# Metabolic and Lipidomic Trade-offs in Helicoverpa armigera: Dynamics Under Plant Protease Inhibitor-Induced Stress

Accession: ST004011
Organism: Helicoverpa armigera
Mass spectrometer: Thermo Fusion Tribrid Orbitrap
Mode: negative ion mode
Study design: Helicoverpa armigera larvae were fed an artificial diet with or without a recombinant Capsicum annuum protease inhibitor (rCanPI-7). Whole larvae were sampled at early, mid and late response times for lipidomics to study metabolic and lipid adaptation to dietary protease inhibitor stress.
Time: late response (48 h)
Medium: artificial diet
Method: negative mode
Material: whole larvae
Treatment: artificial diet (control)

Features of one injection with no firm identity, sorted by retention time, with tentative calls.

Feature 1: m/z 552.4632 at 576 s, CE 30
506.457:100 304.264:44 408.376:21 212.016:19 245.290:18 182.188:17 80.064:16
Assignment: Best ion formula, uncertain: C33H62NO5-. Estimated probability 0.76.
Assigned peaks: 506.457 = C32H60NO3- (loss of CH2O2) | 408.376 = C30H48-• | 304.264 = C20H34NO-

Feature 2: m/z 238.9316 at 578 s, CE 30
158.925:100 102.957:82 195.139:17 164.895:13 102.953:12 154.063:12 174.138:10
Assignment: Reads as inorganic or metal-containing ion. Estimated probability 0.65.

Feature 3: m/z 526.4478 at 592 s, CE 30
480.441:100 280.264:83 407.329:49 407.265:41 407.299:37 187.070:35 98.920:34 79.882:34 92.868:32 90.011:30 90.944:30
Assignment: Best ion formula, uncertain: C31H60NO5-. Much of the strong signal is not assigned to this ion.

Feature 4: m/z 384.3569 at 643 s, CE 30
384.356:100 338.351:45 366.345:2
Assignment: Ion formula C24H47O3-; adduct and structure open. What was isolated is the M+1 isotope of that ion.

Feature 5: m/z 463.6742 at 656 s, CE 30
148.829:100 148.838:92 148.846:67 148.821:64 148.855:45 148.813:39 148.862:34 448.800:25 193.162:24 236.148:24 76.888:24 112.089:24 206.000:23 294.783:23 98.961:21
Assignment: Reads as inorganic or metal-containing ion. Estimated probability 0.65.

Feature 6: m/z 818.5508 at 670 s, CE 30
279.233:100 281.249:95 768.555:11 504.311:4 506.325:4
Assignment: Best ion formula, uncertain: C44H82ClNO8P-. Estimated probability 0.66.
Assigned peaks: 281.249 = C18H33O2- | 279.233 = C18H31O2-

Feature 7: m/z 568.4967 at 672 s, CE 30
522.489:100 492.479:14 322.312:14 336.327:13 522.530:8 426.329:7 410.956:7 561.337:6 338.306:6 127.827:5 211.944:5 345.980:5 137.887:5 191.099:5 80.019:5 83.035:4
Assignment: Ion formula C34H66NO5-; adduct and structure open. Likely class: Sphingolipids. This scan alone may not settle the call. Estimated probability 0.97.
Assigned peaks: 522.489 = C33H64NO3- (loss of CH2O2) | 492.479 = C32H62NO2- (loss of C2H4O3) | 338.306 = C21H40NO2- | 336.327 = C22H42NO- | 322.312 = C21H40NO-

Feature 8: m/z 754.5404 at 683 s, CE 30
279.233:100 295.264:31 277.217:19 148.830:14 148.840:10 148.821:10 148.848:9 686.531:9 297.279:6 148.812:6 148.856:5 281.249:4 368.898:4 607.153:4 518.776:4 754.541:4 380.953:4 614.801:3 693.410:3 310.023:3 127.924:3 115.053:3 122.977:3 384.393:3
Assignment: Ranked ion formulas (unconfirmed): C42H77NO8P- 0.89. The first would be C42H78NO8P as [M-H]-. Assuming C42H77NO8P-: fragments: 297.279 C19H37O2-, 295.264 C19H35O2-, 281.249 C18H33O2-, 279.233 C18H31O2-, 277.217 C18H29O2-.

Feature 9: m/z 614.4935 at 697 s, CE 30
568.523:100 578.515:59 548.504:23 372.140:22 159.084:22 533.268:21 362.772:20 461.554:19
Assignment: Best ion formula, uncertain: C36H69ClNO4-. Much of the strong signal is not assigned to this ion.

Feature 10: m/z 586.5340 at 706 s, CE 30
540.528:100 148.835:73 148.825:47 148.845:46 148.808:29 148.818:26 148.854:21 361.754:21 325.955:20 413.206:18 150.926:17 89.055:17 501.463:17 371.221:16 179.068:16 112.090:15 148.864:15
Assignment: Reads as inorganic or metal-containing ion. Estimated probability 0.65.

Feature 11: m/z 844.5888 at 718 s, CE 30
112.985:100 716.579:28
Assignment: Best ion formula, uncertain: C46H85NO10P-. What was isolated is the M+2 isotope of that ion.

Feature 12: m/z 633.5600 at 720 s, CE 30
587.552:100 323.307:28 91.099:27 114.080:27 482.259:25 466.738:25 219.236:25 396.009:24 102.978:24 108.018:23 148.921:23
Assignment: Best ion formula, uncertain: C39H73N2O4-. Estimated probability 0.82.
Assigned peaks: 587.552 = C38H71N2O2- (loss of CH2O2) | 323.307 = C20H39N2O-

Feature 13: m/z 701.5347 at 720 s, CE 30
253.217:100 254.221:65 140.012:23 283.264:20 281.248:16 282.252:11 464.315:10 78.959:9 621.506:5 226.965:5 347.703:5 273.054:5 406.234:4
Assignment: Probably PE O-34:2, C39H76NO7P, as [M-H]-. What was isolated is the M+1 isotope of that ion. Estimated probability 0.80.

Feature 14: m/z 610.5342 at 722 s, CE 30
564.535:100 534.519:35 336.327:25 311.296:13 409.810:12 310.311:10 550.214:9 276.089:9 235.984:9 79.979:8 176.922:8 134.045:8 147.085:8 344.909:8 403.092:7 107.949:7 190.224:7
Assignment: Reads as inorganic or metal-containing ion. Estimated probability 0.80.

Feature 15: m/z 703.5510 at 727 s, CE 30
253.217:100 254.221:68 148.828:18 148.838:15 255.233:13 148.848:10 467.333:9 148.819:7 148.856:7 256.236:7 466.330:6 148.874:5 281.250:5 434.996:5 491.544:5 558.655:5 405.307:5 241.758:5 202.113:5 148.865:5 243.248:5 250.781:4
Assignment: Probably PE O-34:1, C39H78NO7P, as [M-H]-. What was isolated is the M+1 isotope of that ion. Estimated probability 0.76.

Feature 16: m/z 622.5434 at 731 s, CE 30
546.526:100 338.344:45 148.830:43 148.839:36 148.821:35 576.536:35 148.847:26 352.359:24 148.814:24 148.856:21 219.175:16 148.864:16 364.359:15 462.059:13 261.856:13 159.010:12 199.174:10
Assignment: Ion formula C38H72NO5-; adduct and structure open.
